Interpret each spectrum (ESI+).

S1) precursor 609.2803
195.021[0.16]
236.057[0.08] C11H10NO5+
365.254[0.15]
366.224[0.04] C27H28N+
368.172[0.12] C18H26NO7+
395.193[0.13]
397.249[1.00]
398.322[0.22]
434.250[0.04]
436.129[0.16]
448.227[0.91] C31H30NO2+ loss of C2H11NO7
449.231[0.19]
577.271[0.25]
578.293[0.08]
Which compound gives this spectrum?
[M+H]+ of C33H40N2O9; best candidate, uncertain: Reserpine, COC(=O)C1C2CC3c4[nH]c5cc(OC)ccc5c4CCN3CC2CC(OC(=O)c2cc(OC)c(OC)c(OC)c2)C1OC. A better scan would help confirm this. Estimated probability 0.53. Retention 851 s. CE 35.
Possible structures for C33H40N2O9 [M+H]+ (probability): 0.53 Reserpine, COC(=O)C1C2CC3c4[nH]c5cc(OC)ccc5c4CCN3CC2CC(OC(=O)c2cc(OC)c(OC)c(OC)c2)C1OC | 0.24 Methoserpidine, COC(=O)C1C2CC3c4[nH]c5ccc(OC)cc5c4CCN3CC2CC(OC(=O)c2cc(OC)c(OC)c(OC)c2)C1OC | 0.23 something else

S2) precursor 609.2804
195.103[0.18] C11H15O3+
236.198[0.10]
365.282[0.12]
366.304[0.03]
368.180[0.10]
395.296[0.12]
397.181[1.00] C27H25O3+
398.294[0.24]
436.135[0.13] C24H22NO7+ loss of C9H19NO2
448.230[0.93]
449.295[0.21]
577.271[0.23]
578.304[0.07]
591.276[0.03]
Identity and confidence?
[M+H]+ of C33H40N2O9; best candidate, uncertain: Reserpine, COC(=O)C1C2CC3c4[nH]c5cc(OC)ccc5c4CCN3CC2CC(OC(=O)c2cc(OC)c(OC)c(OC)c2)C1OC. A better scan would help confirm this. Estimated probability 0.52. Retention 879 s. CE 35.
Possible structures for C33H40N2O9 [M+H]+ (probability): 0.52 Reserpine, COC(=O)C1C2CC3c4[nH]c5cc(OC)ccc5c4CCN3CC2CC(OC(=O)c2cc(OC)c(OC)c(OC)c2)C1OC | 0.20 Methoserpidine, COC(=O)C1C2CC3c4[nH]c5ccc(OC)cc5c4CCN3CC2CC(OC(=O)c2cc(OC)c(OC)c(OC)c2)C1OC | 0.28 something else

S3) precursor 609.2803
195.043[0.18] C13H7O2+
236.068[0.07]
365.267[0.14]
366.285[0.04]
368.152[0.11]
395.280[0.11]
397.176[1.00]
398.250[0.22]
434.306[0.03]
436.193[0.11] C22H30NO8+ loss of C11H11NO
448.205[0.94]
449.208[0.22]
577.316[0.24]
578.402[0.07]
Identity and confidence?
[M+H]+ of C33H40N2O9; best candidate, uncertain: Reserpine, COC(=O)C1C2CC3c4[nH]c5cc(OC)ccc5c4CCN3CC2CC(OC(=O)c2cc(OC)c(OC)c(OC)c2)C1OC. Estimated probability 0.57. Retention 846 s. CE 35.
Possible structures for C33H40N2O9 [M+H]+ (probability): 0.57 Reserpine, COC(=O)C1C2CC3c4[nH]c5cc(OC)ccc5c4CCN3CC2CC(OC(=O)c2cc(OC)c(OC)c(OC)c2)C1OC | 0.30 Methoserpidine, COC(=O)C1C2CC3c4[nH]c5ccc(OC)cc5c4CCN3CC2CC(OC(=O)c2cc(OC)c(OC)c(OC)c2)C1OC | 0.13 something else

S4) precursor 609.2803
195.110[0.19]
236.192[0.08]
365.216[0.13] C17H33O8+
366.268[0.05]
368.216[0.10]
395.263[0.09]
397.181[1.00] C27H25O3+
398.265[0.24]
434.233[0.03]
436.152[0.11]
448.215[0.94]
449.220[0.21]
577.275[0.24]
578.288[0.09]
Annotation?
[M+H]+ of C33H40N2O9; best candidate, uncertain: Reserpine, COC(=O)C1C2CC3c4[nH]c5cc(OC)ccc5c4CCN3CC2CC(OC(=O)c2cc(OC)c(OC)c(OC)c2)C1OC. A better scan would help confirm this. Estimated probability 0.52. Retention 876 s. CE 35.
Possible structures for C33H40N2O9 [M+H]+ (probability): 0.52 Reserpine, COC(=O)C1C2CC3c4[nH]c5cc(OC)ccc5c4CCN3CC2CC(OC(=O)c2cc(OC)c(OC)c(OC)c2)C1OC | 0.20 Methoserpidine, COC(=O)C1C2CC3c4[nH]c5ccc(OC)cc5c4CCN3CC2CC(OC(=O)c2cc(OC)c(OC)c(OC)c2)C1OC | 0.28 something else

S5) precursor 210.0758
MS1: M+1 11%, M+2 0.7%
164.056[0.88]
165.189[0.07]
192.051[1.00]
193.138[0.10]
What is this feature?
Ion formula probably C10H12NO4+. A better scan would help confirm this. Some main peaks are unassigned, so the spectrum may be mixed. Retention 872 s. CE 35.

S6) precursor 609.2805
174.125[0.03]
195.129[0.14]
224.136[0.02]
236.263[0.08]
348.264[0.02]
365.206[0.14] C19H29N2O5+
368.190[0.12] C15H30NO9+
397.222[0.97] C21H33O7+
434.225[0.03]
436.106[0.13] C23H18NO8+ loss of C10H23NO
448.232[1.00] C24H34NO7+ loss of C9H7NO2
577.251[0.26] C32H37N2O8+ loss of CH4O
591.318[0.03]
592.273[0.03]
What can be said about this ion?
[M+H]+ of C33H40N2O9; best candidate, uncertain: Reserpine, COC(=O)C1C2CC3c4[nH]c5cc(OC)ccc5c4CCN3CC2CC(OC(=O)c2cc(OC)c(OC)c(OC)c2)C1OC. A better scan would help confirm this. Estimated probability 0.52. Retention 872 s. CE 35.
Possible structures for C33H40N2O9 [M+H]+ (probability): 0.52 Reserpine, COC(=O)C1C2CC3c4[nH]c5cc(OC)ccc5c4CCN3CC2CC(OC(=O)c2cc(OC)c(OC)c(OC)c2)C1OC | 0.16 Methoserpidine, COC(=O)C1C2CC3c4[nH]c5ccc(OC)cc5c4CCN3CC2CC(OC(=O)c2cc(OC)c(OC)c(OC)c2)C1OC | 0.32 something else

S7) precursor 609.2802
195.097[0.18] C6H15N2O5+
224.062[0.04]
236.132[0.08]
365.161[0.13] C19H25O7+
366.276[0.04]
368.220[0.11] C23H30NO3+
395.270[0.10]
397.185[1.00] C20H29O8+
398.232[0.23] C24H32NO4+
436.135[0.12]
448.215[0.91]
449.218[0.21]
577.286[0.24]
578.352[0.08]
What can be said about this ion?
[M+H]+ of C33H40N2O9; best candidate, uncertain: Reserpine, COC(=O)C1C2CC3c4[nH]c5cc(OC)ccc5c4CCN3CC2CC(OC(=O)c2cc(OC)c(OC)c(OC)c2)C1OC. A better scan would help confirm this. Estimated probability 0.53. Retention 881 s. CE 35.
Possible structures for C33H40N2O9 [M+H]+ (probability): 0.53 Reserpine, COC(=O)C1C2CC3c4[nH]c5cc(OC)ccc5c4CCN3CC2CC(OC(=O)c2cc(OC)c(OC)c(OC)c2)C1OC | 0.03 Methoserpidine, COC(=O)C1C2CC3c4[nH]c5ccc(OC)cc5c4CCN3CC2CC(OC(=O)c2cc(OC)c(OC)c(OC)c2)C1OC | 0.44 something else

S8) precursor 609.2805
195.070[0.18]
236.188[0.09]
365.201[0.15] C26H25N2+
366.294[0.05]
368.233[0.13]
395.294[0.12]
397.169[1.00]
398.243[0.23]
434.175[0.04]
436.181[0.13]
448.223[0.94]
449.225[0.20]
577.284[0.23]
578.318[0.09]
Best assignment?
[M+H]+ of C33H40N2O9, probably Reserpine, COC(=O)C1C2CC3c4[nH]c5cc(OC)ccc5c4CCN3CC2CC(OC(=O)c2cc(OC)c(OC)c(OC)c2)C1OC. Class: Yohimbine alkaloids. A better scan would help confirm this. Estimated probability 0.86. Retention 859 s. CE 35.
Possible structures for C33H40N2O9 [M+H]+ (probability): 0.86 Reserpine, COC(=O)C1C2CC3c4[nH]c5cc(OC)ccc5c4CCN3CC2CC(OC(=O)c2cc(OC)c(OC)c(OC)c2)C1OC | 0.05 Methoserpidine, COC(=O)C1C2CC3c4[nH]c5ccc(OC)cc5c4CCN3CC2CC(OC(=O)c2cc(OC)c(OC)c(OC)c2)C1OC | 0.09 something else

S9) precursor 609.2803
195.078[0.18] C9H11N2O3+
236.206[0.10]
365.169[0.14] C18H25N2O6+
366.195[0.05]
368.195[0.11]
395.209[0.11]
397.236[0.99]
398.249[0.23] C28H32NO+
434.239[0.03]
436.220[0.11]
448.219[1.00]
449.183[0.22] C23H29O9+ loss of C10H12N2
577.333[0.26]
578.306[0.08]
What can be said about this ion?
[M+H]+ of C33H40N2O9; best candidate, uncertain: Reserpine, COC(=O)C1C2CC3c4[nH]c5cc(OC)ccc5c4CCN3CC2CC(OC(=O)c2cc(OC)c(OC)c(OC)c2)C1OC. A better scan would help confirm this. Estimated probability 0.51. Retention 873 s. CE 35.
Possible structures for C33H40N2O9 [M+H]+ (probability): 0.51 Reserpine, COC(=O)C1C2CC3c4[nH]c5cc(OC)ccc5c4CCN3CC2CC(OC(=O)c2cc(OC)c(OC)c(OC)c2)C1OC | 0.14 Methoserpidine, COC(=O)C1C2CC3c4[nH]c5ccc(OC)cc5c4CCN3CC2CC(OC(=O)c2cc(OC)c(OC)c(OC)c2)C1OC | 0.35 something else

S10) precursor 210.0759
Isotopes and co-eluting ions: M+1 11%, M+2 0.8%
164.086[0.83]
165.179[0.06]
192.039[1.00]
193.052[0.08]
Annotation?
Ion formula probably C10H12NO4+. A better scan would help confirm this. Some main peaks are unassigned, so the spectrum may be mixed. Retention 869 s. CE 35.

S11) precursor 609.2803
195.083[0.20]
236.101[0.09]
365.188[0.12]
366.241[0.05] C24H32NO2+
368.101[0.10]
395.203[0.11]
397.221[1.00]
398.306[0.22]
436.141[0.11] C24H22NO7+ loss of C9H19NO2
448.212[0.88] C27H30NO5+ loss of C6H11NO4
449.251[0.20]
577.289[0.22]
578.251[0.08]
592.275[0.04]
Which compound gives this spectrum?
[M+H]+ of C33H40N2O9; probably Reserpine, COC(=O)C1C2CC3c4[nH]c5cc(OC)ccc5c4CCN3CC2CC(OC(=O)c2cc(OC)c(OC)c(OC)c2)C1OC or a near isomer. A better scan would help confirm this. Estimated probability 0.73. Retention 863 s. CE 35.
Possible structures for C33H40N2O9 [M+H]+ (probability): 0.40 Reserpine, COC(=O)C1C2CC3c4[nH]c5cc(OC)ccc5c4CCN3CC2CC(OC(=O)c2cc(OC)c(OC)c(OC)c2)C1OC | 0.14 Methoserpidine, COC(=O)C1C2CC3c4[nH]c5ccc(OC)cc5c4CCN3CC2CC(OC(=O)c2cc(OC)c(OC)c(OC)c2)C1OC | 0.46 something else

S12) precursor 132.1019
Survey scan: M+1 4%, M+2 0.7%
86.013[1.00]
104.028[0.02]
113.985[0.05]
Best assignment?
Ion formula probably C6H14NO2+. Some main peaks are unassigned, so the spectrum may be mixed. Retention 862 s. CE 35.

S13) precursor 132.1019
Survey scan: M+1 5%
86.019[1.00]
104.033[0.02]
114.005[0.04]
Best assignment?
Ion formula probably C6H14NO2+. Some main peaks are unassigned, so the spectrum may be mixed. Retention 844 s. CE 35.

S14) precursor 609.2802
174.089[0.03]
195.116[0.17] C15H15+
236.177[0.08]
365.197[0.14] C20H29O6+
366.311[0.04]
368.126[0.11]
395.225[0.10]
397.173[1.00]
398.284[0.24] C29H36N+
436.122[0.12]
448.226[0.87] C31H30NO2+ loss of C2H11NO7
449.261[0.20]
577.300[0.22]
578.269[0.08]
Which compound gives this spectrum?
[M+H]+ of C33H40N2O9; best candidate, uncertain: Reserpine, COC(=O)C1C2CC3c4[nH]c5cc(OC)ccc5c4CCN3CC2CC(OC(=O)c2cc(OC)c(OC)c(OC)c2)C1OC. A better scan would help confirm this. Estimated probability 0.50. Retention 848 s. CE 35.
Possible structures for C33H40N2O9 [M+H]+ (probability): 0.50 Reserpine, COC(=O)C1C2CC3c4[nH]c5cc(OC)ccc5c4CCN3CC2CC(OC(=O)c2cc(OC)c(OC)c(OC)c2)C1OC | 0.16 Methoserpidine, COC(=O)C1C2CC3c4[nH]c5ccc(OC)cc5c4CCN3CC2CC(OC(=O)c2cc(OC)c(OC)c(OC)c2)C1OC | 0.34 something else

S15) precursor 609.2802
195.079[0.17] C14H11O+
236.122[0.08]
365.321[0.13]
366.287[0.03]
368.278[0.11]
395.251[0.08]
397.233[1.00]
398.298[0.21]
436.209[0.11]
448.225[0.89] C31H30NO2+ loss of C2H11NO7
449.227[0.20]
577.238[0.21]
578.246[0.07]
592.268[0.03]
What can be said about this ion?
[M+H]+ of C33H40N2O9; probably Reserpine, COC(=O)C1C2CC3c4[nH]c5cc(OC)ccc5c4CCN3CC2CC(OC(=O)c2cc(OC)c(OC)c(OC)c2)C1OC or a near isomer. A better scan would help confirm this. Estimated probability 0.80. Retention 865 s. CE 35.
Possible structures for C33H40N2O9 [M+H]+ (probability): 0.40 Reserpine, COC(=O)C1C2CC3c4[nH]c5cc(OC)ccc5c4CCN3CC2CC(OC(=O)c2cc(OC)c(OC)c(OC)c2)C1OC | 0.14 Methoserpidine, COC(=O)C1C2CC3c4[nH]c5ccc(OC)cc5c4CCN3CC2CC(OC(=O)c2cc(OC)c(OC)c(OC)c2)C1OC | 0.46 something else

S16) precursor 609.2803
195.119[0.17]
236.149[0.09] C10H22NO5+
365.163[0.14]
366.208[0.05] C23H28NO3+
368.127[0.10]
395.239[0.10]
397.206[1.00]
398.241[0.22]
436.128[0.12]
448.225[0.96] C31H30NO2+ loss of C2H11NO7
449.333[0.22]
577.289[0.23]
578.327[0.07]
592.185[0.04]
Identity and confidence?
[M+H]+ of C33H40N2O9; best candidate, uncertain: Reserpine, COC(=O)C1C2CC3c4[nH]c5cc(OC)ccc5c4CCN3CC2CC(OC(=O)c2cc(OC)c(OC)c(OC)c2)C1OC. Estimated probability 0.56. Retention 850 s. CE 35.
Possible structures for C33H40N2O9 [M+H]+ (probability): 0.56 Reserpine, COC(=O)C1C2CC3c4[nH]c5cc(OC)ccc5c4CCN3CC2CC(OC(=O)c2cc(OC)c(OC)c(OC)c2)C1OC | 0.06 Methoserpidine, COC(=O)C1C2CC3c4[nH]c5ccc(OC)cc5c4CCN3CC2CC(OC(=O)c2cc(OC)c(OC)c(OC)c2)C1OC | 0.38 something else

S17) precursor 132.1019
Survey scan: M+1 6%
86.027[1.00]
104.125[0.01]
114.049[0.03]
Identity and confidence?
Ion formula probably C6H14NO2+. Some main peaks are unassigned, so the spectrum may be mixed. Retention 848 s. CE 35.

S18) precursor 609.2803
195.088[0.19]
236.108[0.09] C16H14NO+
365.320[0.12]
366.214[0.05] C16H32NO8+
368.284[0.11]
395.241[0.11]
397.252[1.00]
398.256[0.22]
434.198[0.03]
436.126[0.14]
448.179[0.93] C26H26NO6+ loss of C7H15NO3
449.217[0.20] C24H33O8+ loss of C9H8N2O
577.267[0.24]
578.365[0.07]
What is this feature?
[M+H]+ of C33H40N2O9; best candidate, uncertain: Reserpine, COC(=O)C1C2CC3c4[nH]c5cc(OC)ccc5c4CCN3CC2CC(OC(=O)c2cc(OC)c(OC)c(OC)c2)C1OC. A better scan would help confirm this. Estimated probability 0.58. Retention 883 s. CE 35.
Possible structures for C33H40N2O9 [M+H]+ (probability): 0.58 Reserpine, COC(=O)C1C2CC3c4[nH]c5cc(OC)ccc5c4CCN3CC2CC(OC(=O)c2cc(OC)c(OC)c(OC)c2)C1OC | 0.08 Methoserpidine, COC(=O)C1C2CC3c4[nH]c5ccc(OC)cc5c4CCN3CC2CC(OC(=O)c2cc(OC)c(OC)c(OC)c2)C1OC | 0.34 something else

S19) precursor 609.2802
174.158[0.03]
195.104[0.17]
236.143[0.09] C17H18N+
365.229[0.13]
366.242[0.04] C24H32NO2+
368.197[0.10]
395.242[0.09]
397.226[1.00]
398.206[0.21]
436.288[0.12]
448.211[0.95] C27H30NO5+ loss of C6H11NO4
449.242[0.20] C27H33N2O4+ loss of C6H8O5
577.240[0.24]
578.378[0.08]
Which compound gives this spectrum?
[M+H]+ of C33H40N2O9; probably Reserpine, COC(=O)C1C2CC3c4[nH]c5cc(OC)ccc5c4CCN3CC2CC(OC(=O)c2cc(OC)c(OC)c(OC)c2)C1OC or a near isomer. A better scan would help confirm this. Estimated probability 0.73. Retention 866 s. CE 35.
Possible structures for C33H40N2O9 [M+H]+ (probability): 0.40 Reserpine, COC(=O)C1C2CC3c4[nH]c5cc(OC)ccc5c4CCN3CC2CC(OC(=O)c2cc(OC)c(OC)c(OC)c2)C1OC | 0.14 Methoserpidine, COC(=O)C1C2CC3c4[nH]c5ccc(OC)cc5c4CCN3CC2CC(OC(=O)c2cc(OC)c(OC)c(OC)c2)C1OC | 0.46 something else

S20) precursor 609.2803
174.155[0.02]
195.105[0.14]
224.206[0.02]
236.243[0.08]
365.256[0.12]
368.302[0.10]
380.098[0.02]
397.238[1.00] C25H33O4+
434.175[0.03]
436.185[0.13]
448.194[0.90]
577.250[0.24] C32H37N2O8+ loss of CH4O
591.413[0.02]
592.327[0.03]
Identity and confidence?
[M+H]+ of C33H40N2O9; best candidate, uncertain: Reserpine, COC(=O)C1C2CC3c4[nH]c5cc(OC)ccc5c4CCN3CC2CC(OC(=O)c2cc(OC)c(OC)c(OC)c2)C1OC. Estimated probability 0.54. Retention 870 s. CE 35.
Possible structures for C33H40N2O9 [M+H]+ (probability): 0.54 Reserpine, COC(=O)C1C2CC3c4[nH]c5cc(OC)ccc5c4CCN3CC2CC(OC(=O)c2cc(OC)c(OC)c(OC)c2)C1OC | 0.46 something else

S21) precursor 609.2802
174.116[0.02]
195.122[0.16] C8H19O5+
224.158[0.02]
236.146[0.08] C17H18N+
365.216[0.13] C17H33O8+
368.220[0.11] C23H30NO3+
395.262[0.02]
397.201[1.00] C24H29O5+
434.247[0.03]
436.236[0.13]
448.199[0.92] C23H30NO8+ loss of C10H11NO
577.267[0.26]
591.352[0.02]
592.324[0.02]
Which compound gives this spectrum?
Ion formula probably C33H41N2O9+. A better scan would help confirm this. Estimated probability 0.68. Retention 858 s. CE 35.
Possible structures for C33H40N2O9 [M+H]+ (probability): 0.20 Reserpine, COC(=O)C1C2CC3c4[nH]c5cc(OC)ccc5c4CCN3CC2CC(OC(=O)c2cc(OC)c(OC)c(OC)c2)C1OC | 0.14 Methoserpidine, COC(=O)C1C2CC3c4[nH]c5ccc(OC)cc5c4CCN3CC2CC(OC(=O)c2cc(OC)c(OC)c(OC)c2)C1OC | 0.66 something else

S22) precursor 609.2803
174.217[0.02]
192.087[0.02]
195.093[0.14] C13H11N2+
224.127[0.02]
236.188[0.06]
365.187[0.12]
368.184[0.11] C22H26NO4+
397.189[1.00]
434.296[0.03]
436.094[0.12]
448.197[0.94] C23H30NO8+ loss of C10H11NO
577.258[0.22] C32H37N2O8+ loss of CH4O
591.242[0.03]
592.199[0.03]
What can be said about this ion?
[M+H]+ of C33H40N2O9; best candidate, uncertain: Reserpine, COC(=O)C1C2CC3c4[nH]c5cc(OC)ccc5c4CCN3CC2CC(OC(=O)c2cc(OC)c(OC)c(OC)c2)C1OC. Estimated probability 0.62. Retention 878 s. CE 35.
Possible structures for C33H40N2O9 [M+H]+ (probability): 0.62 Reserpine, COC(=O)C1C2CC3c4[nH]c5cc(OC)ccc5c4CCN3CC2CC(OC(=O)c2cc(OC)c(OC)c(OC)c2)C1OC | 0.10 Methoserpidine, COC(=O)C1C2CC3c4[nH]c5ccc(OC)cc5c4CCN3CC2CC(OC(=O)c2cc(OC)c(OC)c(OC)c2)C1OC | 0.28 something else

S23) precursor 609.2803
174.108[0.03]
195.106[0.18]
236.207[0.08]
365.222[0.14] C23H29N2O2+
366.335[0.05]
368.205[0.11] C19H30NO6+
395.299[0.11]
397.190[1.00] C26H25N2O2+
398.262[0.23]
436.135[0.13] C24H22NO7+ loss of C9H19NO2
448.252[0.90]
449.207[0.20]
577.297[0.23]
578.272[0.07]
Annotation?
[M+H]+ of C33H40N2O9; probably Reserpine, COC(=O)C1C2CC3c4[nH]c5cc(OC)ccc5c4CCN3CC2CC(OC(=O)c2cc(OC)c(OC)c(OC)c2)C1OC or a near isomer. A better scan would help confirm this. Estimated probability 0.73. Retention 861 s. CE 35.
Possible structures for C33H40N2O9 [M+H]+ (probability): 0.40 Reserpine, COC(=O)C1C2CC3c4[nH]c5cc(OC)ccc5c4CCN3CC2CC(OC(=O)c2cc(OC)c(OC)c(OC)c2)C1OC | 0.14 Methoserpidine, COC(=O)C1C2CC3c4[nH]c5ccc(OC)cc5c4CCN3CC2CC(OC(=O)c2cc(OC)c(OC)c(OC)c2)C1OC | 0.46 something else

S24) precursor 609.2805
195.093[0.15] C13H11N2+
236.119[0.09]
365.213[0.13] C24H29O3+
366.195[0.04]
368.193[0.12] C15H30NO9+
395.209[0.11]
397.238[1.00] C25H33O4+
398.253[0.22]
436.219[0.12]
448.198[1.00] C23H30NO8+ loss of C10H11NO
449.254[0.20] C25H37O7+ loss of C8H4N2O2
577.229[0.22]
578.271[0.08]
592.373[0.04]
What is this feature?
[M+H]+ of C33H40N2O9; best candidate, uncertain: Reserpine, COC(=O)C1C2CC3c4[nH]c5cc(OC)ccc5c4CCN3CC2CC(OC(=O)c2cc(OC)c(OC)c(OC)c2)C1OC. A better scan would help confirm this. Estimated probability 0.52. Retention 868 s. CE 35.
Possible structures for C33H40N2O9 [M+H]+ (probability): 0.52 Reserpine, COC(=O)C1C2CC3c4[nH]c5cc(OC)ccc5c4CCN3CC2CC(OC(=O)c2cc(OC)c(OC)c(OC)c2)C1OC | 0.20 Methoserpidine, COC(=O)C1C2CC3c4[nH]c5ccc(OC)cc5c4CCN3CC2CC(OC(=O)c2cc(OC)c(OC)c(OC)c2)C1OC | 0.28 something else

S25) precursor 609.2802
195.109[0.17]
236.146[0.08]
365.203[0.14] C26H25N2+
366.221[0.05] C27H28N+
368.153[0.12]
395.265[0.09]
397.196[1.00]
398.221[0.24]
436.235[0.11] C23H34NO7+ loss of C10H7NO2
448.237[0.94]
449.279[0.21] C28H37N2O3+ loss of C5H4O6
577.254[0.20] C32H37N2O8+ loss of CH4O
578.223[0.07]
592.239[0.04]
Best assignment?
[M+H]+ of C33H40N2O9; best candidate, uncertain: Reserpine, COC(=O)C1C2CC3c4[nH]c5cc(OC)ccc5c4CCN3CC2CC(OC(=O)c2cc(OC)c(OC)c(OC)c2)C1OC. A better scan would help confirm this. Estimated probability 0.50. Retention 844 s. CE 35.
Possible structures for C33H40N2O9 [M+H]+ (probability): 0.50 Reserpine, COC(=O)C1C2CC3c4[nH]c5cc(OC)ccc5c4CCN3CC2CC(OC(=O)c2cc(OC)c(OC)c(OC)c2)C1OC | 0.20 Methoserpidine, COC(=O)C1C2CC3c4[nH]c5ccc(OC)cc5c4CCN3CC2CC(OC(=O)c2cc(OC)c(OC)c(OC)c2)C1OC | 0.30 something else

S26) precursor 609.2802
195.091[0.18] C13H11N2+
224.150[0.04] C9H22NO5+
236.059[0.10]
365.219[0.15]
366.195[0.05]
368.183[0.11]
395.210[0.10]
397.205[1.00]
398.228[0.23]
436.124[0.14]
448.205[0.94]
449.276[0.20]
577.261[0.25]
578.351[0.08]
Annotation?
[M+H]+ of C33H40N2O9; best candidate, uncertain: Reserpine, COC(=O)C1C2CC3c4[nH]c5cc(OC)ccc5c4CCN3CC2CC(OC(=O)c2cc(OC)c(OC)c(OC)c2)C1OC. Estimated probability 0.56. Retention 875 s. CE 35.
Possible structures for C33H40N2O9 [M+H]+ (probability): 0.56 Reserpine, COC(=O)C1C2CC3c4[nH]c5cc(OC)ccc5c4CCN3CC2CC(OC(=O)c2cc(OC)c(OC)c(OC)c2)C1OC | 0.24 Methoserpidine, COC(=O)C1C2CC3c4[nH]c5ccc(OC)cc5c4CCN3CC2CC(OC(=O)c2cc(OC)c(OC)c(OC)c2)C1OC | 0.20 something else

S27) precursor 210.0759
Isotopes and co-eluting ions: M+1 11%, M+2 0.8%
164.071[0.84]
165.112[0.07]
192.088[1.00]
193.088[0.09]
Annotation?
Ion formula probably C10H12NO4+. A better scan would help confirm this. Some main peaks are unassigned, so the spectrum may be mixed. Retention 871 s. CE 35.

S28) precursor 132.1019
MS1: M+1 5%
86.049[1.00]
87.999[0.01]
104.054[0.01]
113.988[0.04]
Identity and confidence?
Ion formula probably C6H14NO2+. Some main peaks are unassigned, so the spectrum may be mixed. Retention 863 s. CE 35.

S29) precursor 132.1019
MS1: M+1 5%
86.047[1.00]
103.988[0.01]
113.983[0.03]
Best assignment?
Ion formula probably C6H14NO2+. Some main peaks are unassigned, so the spectrum may be mixed. Retention 846 s. CE 35.

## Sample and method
Species named by the depositors: Cucurbita maxima
MS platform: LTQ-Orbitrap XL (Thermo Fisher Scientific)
Run details: organism: Cucurbita maxima; isolate: KDRI2022_SE67_CM0001; treatment: raw
Data set: LC-MS analysis of boiled squash
